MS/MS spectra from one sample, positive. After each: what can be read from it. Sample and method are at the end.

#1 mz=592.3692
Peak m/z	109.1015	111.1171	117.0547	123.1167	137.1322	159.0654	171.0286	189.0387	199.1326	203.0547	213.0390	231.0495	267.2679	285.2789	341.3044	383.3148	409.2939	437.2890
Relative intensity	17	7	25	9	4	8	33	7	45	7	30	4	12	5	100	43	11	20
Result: By mass alone: 123.1167 C9H15+, 117.0547 C5H9O3+, 111.1171 C8H15+, 109.1015 C8H13+. It comes off at 435 s.

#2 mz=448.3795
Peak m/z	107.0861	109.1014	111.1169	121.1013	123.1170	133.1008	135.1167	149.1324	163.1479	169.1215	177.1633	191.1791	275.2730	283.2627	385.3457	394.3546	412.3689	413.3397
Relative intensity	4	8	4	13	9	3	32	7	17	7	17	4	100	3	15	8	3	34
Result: By mass alone: 163.1479 C12H19+, 149.1324 C11H17+, 135.1167 C10H15+, 123.1170 C9H15+, 109.1014 C8H13+. It comes off at 435 s.

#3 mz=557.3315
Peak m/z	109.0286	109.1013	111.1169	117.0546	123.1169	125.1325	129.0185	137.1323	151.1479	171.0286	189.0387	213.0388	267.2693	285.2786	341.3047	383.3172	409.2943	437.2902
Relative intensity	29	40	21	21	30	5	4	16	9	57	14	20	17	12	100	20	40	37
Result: By mass alone: 151.1479 C11H19+, 137.1323 C10H17+, 123.1169 C9H15+, 117.0546 C5H9O3+, 111.1169 C8H15+, 109.1013 C8H13+, 109.0286 C6H5O2+. It comes off at 436 s.

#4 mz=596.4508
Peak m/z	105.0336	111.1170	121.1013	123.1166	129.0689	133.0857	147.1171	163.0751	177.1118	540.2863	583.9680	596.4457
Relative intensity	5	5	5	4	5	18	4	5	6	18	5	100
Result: By mass alone: 147.1171 C11H15+, 123.1166 C9H15+, 111.1170 C8H15+. It comes off at 444 s.

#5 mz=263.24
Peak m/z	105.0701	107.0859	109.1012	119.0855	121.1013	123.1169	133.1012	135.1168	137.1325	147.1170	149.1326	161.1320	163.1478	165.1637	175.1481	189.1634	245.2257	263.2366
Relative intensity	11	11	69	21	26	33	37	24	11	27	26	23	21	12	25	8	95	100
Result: Unassigned. It comes off at 444 s.

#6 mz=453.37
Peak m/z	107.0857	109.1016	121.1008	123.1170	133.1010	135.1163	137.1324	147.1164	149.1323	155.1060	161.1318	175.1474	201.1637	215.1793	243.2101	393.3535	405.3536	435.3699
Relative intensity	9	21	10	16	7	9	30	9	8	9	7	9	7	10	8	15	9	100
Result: By mass alone: 161.1318 C12H17+, 149.1323 C11H17+, 147.1164 C11H15+, 137.1324 C10H17+, 135.1163 C10H15+, 123.1170 C9H15+, 109.1016 C8H13+, 107.0857 C8H11+. It comes off at 451 s.

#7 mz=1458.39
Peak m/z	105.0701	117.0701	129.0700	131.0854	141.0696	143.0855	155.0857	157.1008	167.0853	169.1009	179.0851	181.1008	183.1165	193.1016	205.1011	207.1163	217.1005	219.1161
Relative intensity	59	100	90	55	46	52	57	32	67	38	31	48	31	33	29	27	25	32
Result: By mass alone: 169.1009 C13H13+, 157.1008 C12H13+, 155.0857 C12H11+, 143.0855 C11H11+, 141.0696 C11H9+, 131.0854 C10H11+, 129.0700 C10H9+, 117.0701 C9H9+, 105.0701 C8H9+. It comes off at 457 s.

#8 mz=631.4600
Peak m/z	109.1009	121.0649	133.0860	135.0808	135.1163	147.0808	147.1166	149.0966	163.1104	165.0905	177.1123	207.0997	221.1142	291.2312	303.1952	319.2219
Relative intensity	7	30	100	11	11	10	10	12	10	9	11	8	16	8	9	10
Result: By mass alone: 149.0966 C10H13O+, 147.1166 C11H15+, 135.1163 C10H15+, 135.0808 C9H11O+, 121.0649 C8H9O+, 109.1009 C8H13+. It comes off at 457 s.

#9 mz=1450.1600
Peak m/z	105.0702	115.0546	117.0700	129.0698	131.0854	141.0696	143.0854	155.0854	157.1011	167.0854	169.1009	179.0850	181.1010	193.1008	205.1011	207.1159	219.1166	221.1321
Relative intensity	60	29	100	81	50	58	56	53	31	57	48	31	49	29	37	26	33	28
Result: By mass alone: 169.1009 C13H13+, 157.1011 C12H13+, 155.0854 C12H11+, 143.0854 C11H11+, 141.0696 C11H9+, 131.0854 C10H11+, 129.0698 C10H9+, 117.0700 C9H9+, 115.0546 C9H7+, 105.0702 C8H9+. It comes off at 457 s.

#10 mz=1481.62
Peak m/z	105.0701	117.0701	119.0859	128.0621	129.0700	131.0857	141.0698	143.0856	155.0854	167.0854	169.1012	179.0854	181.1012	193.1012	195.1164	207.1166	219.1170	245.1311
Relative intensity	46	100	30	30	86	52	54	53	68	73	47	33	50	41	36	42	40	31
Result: By mass alone: 169.1012 C13H13+, 155.0854 C12H11+, 143.0856 C11H11+, 141.0698 C11H9+, 131.0857 C10H11+, 129.0700 C10H9+, 119.0859 C9H11+, 117.0701 C9H9+, 105.0701 C8H9+. It comes off at 457 s.

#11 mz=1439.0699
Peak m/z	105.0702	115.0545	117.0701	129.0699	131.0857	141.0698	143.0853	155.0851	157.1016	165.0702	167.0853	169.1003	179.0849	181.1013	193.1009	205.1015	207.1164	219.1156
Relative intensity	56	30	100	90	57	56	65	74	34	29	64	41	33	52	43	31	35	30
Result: By mass alone: 169.1003 C13H13+, 157.1016 C12H13+, 155.0851 C12H11+, 143.0853 C11H11+, 141.0698 C11H9+, 131.0857 C10H11+, 129.0699 C10H9+, 117.0701 C9H9+, 115.0545 C9H7+, 105.0702 C8H9+. It comes off at 457 s.

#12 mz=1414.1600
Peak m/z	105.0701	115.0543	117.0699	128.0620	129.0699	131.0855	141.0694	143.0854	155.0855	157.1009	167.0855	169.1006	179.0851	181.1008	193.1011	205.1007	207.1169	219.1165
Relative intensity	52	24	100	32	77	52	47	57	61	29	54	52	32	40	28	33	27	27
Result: By mass alone: 169.1006 C13H13+, 157.1009 C12H13+, 155.0855 C12H11+, 143.0854 C11H11+, 141.0694 C11H9+, 131.0855 C10H11+, 129.0699 C10H9+, 117.0699 C9H9+, 115.0543 C9H7+, 105.0701 C8H9+. It comes off at 458 s.

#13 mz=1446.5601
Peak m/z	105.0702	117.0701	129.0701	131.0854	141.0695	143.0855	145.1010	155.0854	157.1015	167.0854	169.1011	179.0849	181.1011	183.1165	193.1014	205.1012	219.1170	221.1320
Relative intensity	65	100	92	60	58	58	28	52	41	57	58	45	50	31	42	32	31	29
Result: By mass alone: 169.1011 C13H13+, 157.1015 C12H13+, 155.0854 C12H11+, 145.1010 C11H13+, 143.0855 C11H11+, 141.0695 C11H9+, 131.0854 C10H11+, 129.0701 C10H9+, 117.0701 C9H9+, 105.0702 C8H9+. It comes off at 458 s.

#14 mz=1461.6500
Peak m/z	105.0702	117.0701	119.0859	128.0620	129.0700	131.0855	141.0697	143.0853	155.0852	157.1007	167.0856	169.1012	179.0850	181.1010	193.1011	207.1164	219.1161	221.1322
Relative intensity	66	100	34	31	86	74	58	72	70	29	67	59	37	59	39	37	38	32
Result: By mass alone: 169.1012 C13H13+, 157.1007 C12H13+, 155.0852 C12H11+, 143.0853 C11H11+, 141.0697 C11H9+, 131.0855 C10H11+, 129.0700 C10H9+, 119.0859 C9H11+, 117.0701 C9H9+, 105.0702 C8H9+. It comes off at 460 s.

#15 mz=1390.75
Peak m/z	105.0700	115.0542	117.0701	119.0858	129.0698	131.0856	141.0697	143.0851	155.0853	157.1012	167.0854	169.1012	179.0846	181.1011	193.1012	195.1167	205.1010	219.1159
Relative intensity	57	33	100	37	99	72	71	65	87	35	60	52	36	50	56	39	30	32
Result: By mass alone: 169.1012 C13H13+, 157.1012 C12H13+, 155.0853 C12H11+, 143.0851 C11H11+, 141.0697 C11H9+, 131.0856 C10H11+, 129.0698 C10H9+, 119.0858 C9H11+, 117.0701 C9H9+, 115.0542 C9H7+, 105.0700 C8H9+. It comes off at 460 s.

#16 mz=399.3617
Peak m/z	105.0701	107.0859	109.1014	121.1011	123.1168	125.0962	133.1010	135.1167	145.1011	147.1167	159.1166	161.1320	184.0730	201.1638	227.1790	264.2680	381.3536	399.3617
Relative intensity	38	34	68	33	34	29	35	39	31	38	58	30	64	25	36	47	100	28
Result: By mass alone: 161.1320 C12H17+, 159.1166 C12H15+, 147.1167 C11H15+, 145.1011 C11H13+, 135.1167 C10H15+, 125.0962 C8H13O+, 123.1168 C9H15+, 109.1014 C8H13+, 107.0859 C8H11+, 105.0701 C8H9+. It comes off at 463 s.

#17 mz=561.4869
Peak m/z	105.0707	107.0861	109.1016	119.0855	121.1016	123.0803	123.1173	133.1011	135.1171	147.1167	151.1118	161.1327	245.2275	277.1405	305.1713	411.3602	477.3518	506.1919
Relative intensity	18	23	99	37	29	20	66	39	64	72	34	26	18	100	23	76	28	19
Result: By mass alone: 161.1327 C12H17+, 151.1118 C10H15O+, 147.1167 C11H15+, 135.1171 C10H15+, 123.1173 C9H15+, 123.0803 C8H11O+, 119.0855 C9H11+, 109.1016 C8H13+, 107.0861 C8H11+. It comes off at 465 s.

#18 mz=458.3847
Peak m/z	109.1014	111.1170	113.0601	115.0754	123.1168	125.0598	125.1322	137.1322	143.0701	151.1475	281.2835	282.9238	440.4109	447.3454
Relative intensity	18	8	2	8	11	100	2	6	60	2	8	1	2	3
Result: By mass alone: 143.0701 C7H11O3+, 137.1322 C10H17+, 125.0598 C7H9O2+, 123.1168 C9H15+, 115.0754 C6H11O2+, 111.1170 C8H15+, 109.1014 C8H13+. It comes off at 465 s.

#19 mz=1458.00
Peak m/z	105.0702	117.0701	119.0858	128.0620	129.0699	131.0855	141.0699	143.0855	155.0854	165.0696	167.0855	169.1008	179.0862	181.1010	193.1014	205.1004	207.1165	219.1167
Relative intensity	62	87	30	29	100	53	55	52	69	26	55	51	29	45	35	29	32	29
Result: By mass alone: 169.1008 C13H13+, 155.0854 C12H11+, 143.0855 C11H11+, 141.0699 C11H9+, 131.0855 C10H11+, 129.0699 C10H9+, 119.0858 C9H11+, 117.0701 C9H9+, 105.0702 C8H9+. It comes off at 467 s.

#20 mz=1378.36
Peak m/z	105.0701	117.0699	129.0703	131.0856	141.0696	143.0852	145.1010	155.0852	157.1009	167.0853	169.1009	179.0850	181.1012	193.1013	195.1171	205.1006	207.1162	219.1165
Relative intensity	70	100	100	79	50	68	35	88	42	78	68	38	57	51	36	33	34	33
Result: By mass alone: 169.1009 C13H13+, 157.1009 C12H13+, 155.0852 C12H11+, 145.1010 C11H13+, 143.0852 C11H11+, 141.0696 C11H9+, 131.0856 C10H11+, 129.0703 C10H9+, 117.0699 C9H9+, 105.0701 C8H9+. It comes off at 468 s.

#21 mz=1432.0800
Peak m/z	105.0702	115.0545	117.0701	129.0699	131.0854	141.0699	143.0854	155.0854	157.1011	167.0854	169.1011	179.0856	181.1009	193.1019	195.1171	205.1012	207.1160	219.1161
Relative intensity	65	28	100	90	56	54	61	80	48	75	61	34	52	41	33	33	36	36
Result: By mass alone: 169.1011 C13H13+, 157.1011 C12H13+, 155.0854 C12H11+, 143.0854 C11H11+, 141.0699 C11H9+, 131.0854 C10H11+, 129.0699 C10H9+, 117.0701 C9H9+, 115.0545 C9H7+, 105.0702 C8H9+. It comes off at 468 s.

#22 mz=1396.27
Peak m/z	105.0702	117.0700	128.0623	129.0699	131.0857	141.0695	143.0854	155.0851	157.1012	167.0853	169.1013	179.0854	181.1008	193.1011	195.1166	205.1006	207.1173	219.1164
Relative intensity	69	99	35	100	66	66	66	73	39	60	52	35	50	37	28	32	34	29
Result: By mass alone: 169.1013 C13H13+, 157.1012 C12H13+, 155.0851 C12H11+, 143.0854 C11H11+, 141.0695 C11H9+, 131.0857 C10H11+, 129.0699 C10H9+, 117.0700 C9H9+, 105.0702 C8H9+. It comes off at 469 s.

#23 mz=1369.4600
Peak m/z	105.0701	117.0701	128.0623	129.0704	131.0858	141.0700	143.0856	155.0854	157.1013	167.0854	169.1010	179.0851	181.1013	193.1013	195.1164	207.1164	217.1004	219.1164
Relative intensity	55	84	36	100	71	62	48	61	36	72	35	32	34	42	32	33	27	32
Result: By mass alone: 169.1010 C13H13+, 157.1013 C12H13+, 155.0854 C12H11+, 143.0856 C11H11+, 141.0700 C11H9+, 131.0858 C10H11+, 129.0704 C10H9+, 117.0701 C9H9+, 105.0701 C8H9+. It comes off at 470 s.

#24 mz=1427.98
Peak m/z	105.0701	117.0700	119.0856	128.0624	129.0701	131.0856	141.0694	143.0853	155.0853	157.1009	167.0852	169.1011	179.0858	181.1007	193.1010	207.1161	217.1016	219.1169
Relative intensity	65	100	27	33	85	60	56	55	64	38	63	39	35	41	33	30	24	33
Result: By mass alone: 169.1011 C13H13+, 157.1009 C12H13+, 155.0853 C12H11+, 143.0853 C11H11+, 141.0694 C11H9+, 131.0856 C10H11+, 129.0701 C10H9+, 119.0856 C9H11+, 117.0700 C9H9+, 105.0701 C8H9+. It comes off at 473 s.

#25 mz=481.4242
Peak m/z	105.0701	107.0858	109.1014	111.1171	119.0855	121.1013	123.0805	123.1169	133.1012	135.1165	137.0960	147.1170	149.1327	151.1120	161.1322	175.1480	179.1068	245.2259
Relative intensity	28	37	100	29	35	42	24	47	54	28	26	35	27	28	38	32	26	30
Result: By mass alone: 161.1322 C12H17+, 151.1120 C10H15O+, 149.1327 C11H17+, 147.1170 C11H15+, 137.0960 C9H13O+, 135.1165 C10H15+, 123.1169 C9H15+, 123.0805 C8H11O+, 119.0855 C9H11+, 111.1171 C8H15+, 109.1014 C8H13+, 107.0858 C8H11+, 105.0701 C8H9+. It comes off at 474 s.

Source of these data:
Organisms in the study include: Homo sapiens, Felis catus
Instrument: qExactive
Method: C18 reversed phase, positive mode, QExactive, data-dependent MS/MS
Extract: 70% methanol swab extract
Data set: Fermentation Festival Samples GNPS
Tags: Fermentation
MassIVE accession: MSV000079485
